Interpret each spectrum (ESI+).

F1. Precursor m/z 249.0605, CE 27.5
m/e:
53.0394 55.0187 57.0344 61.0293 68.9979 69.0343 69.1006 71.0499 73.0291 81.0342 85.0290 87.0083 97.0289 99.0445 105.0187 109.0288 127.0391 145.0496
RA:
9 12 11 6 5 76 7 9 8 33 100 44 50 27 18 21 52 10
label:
[C4H5+] [C3H3O+] [C3H5O+] [C2H5O2+] [C3HO2+] [C4H5O+] - [C4H7O+] [C3H5O2+] [C5H5O+] [C4H5O2+] [C3H3O3+] [C5H5O2+] [C5H7O2+] [C3H5O4+] [C6H5O2+] [C6H7O3+] [C6H9O4+]
ID: Tentatively O=C(O)CC(=O)OCC1OC(O)C(O)C(O)C1O or a related isomer (C9H14O9, [M+H-H2O]+).
Possible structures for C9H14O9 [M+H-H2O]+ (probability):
- O=C(O)CC(=O)OCC1OC(O)C(O)C(O)C1O 0.53
- O=CC(O)C(O)C(O)C(O)COC(=O)CC(=O)O 0.04
- something else 0.43

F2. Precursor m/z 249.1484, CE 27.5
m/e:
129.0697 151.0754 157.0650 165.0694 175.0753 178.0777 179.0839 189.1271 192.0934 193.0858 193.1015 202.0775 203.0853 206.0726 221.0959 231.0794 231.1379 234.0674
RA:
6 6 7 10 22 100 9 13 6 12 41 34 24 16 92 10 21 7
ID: Likely formula C15H20O3 ([M+H]+, ion C15H21O3+).

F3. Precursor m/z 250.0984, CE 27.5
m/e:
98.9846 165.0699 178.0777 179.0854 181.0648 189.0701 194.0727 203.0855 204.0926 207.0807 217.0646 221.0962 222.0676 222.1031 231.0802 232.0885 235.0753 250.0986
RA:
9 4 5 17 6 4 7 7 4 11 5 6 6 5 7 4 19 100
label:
- [C8H8FN3+•] [C9H9FN3+ (loss of C3H4O2)] [C9H10FN3+•] [C8H8FN3O+•] [C10H8FN3+•] [C9H9FN3O+ (loss of C3H4O)] [C11H10FN3+•] [C11H11FN3+ (loss of CH2O2)] [C10H10FN3O+•] [C11H8FN3O+•] [C11H12FN3O+•] [C10H9FN3O2+ (loss of C2H4)] [C11H13FN3O+ (loss of CO)] [C12H10FN3O+•] [C12H11FN3O+ (loss of H2O)] [C11H10FN3O2+•] [C12H13FN3O2+ precursor]
ID: Likely formula C12H12FN3O2 ([M+H]+, ion C12H13FN3O2+).
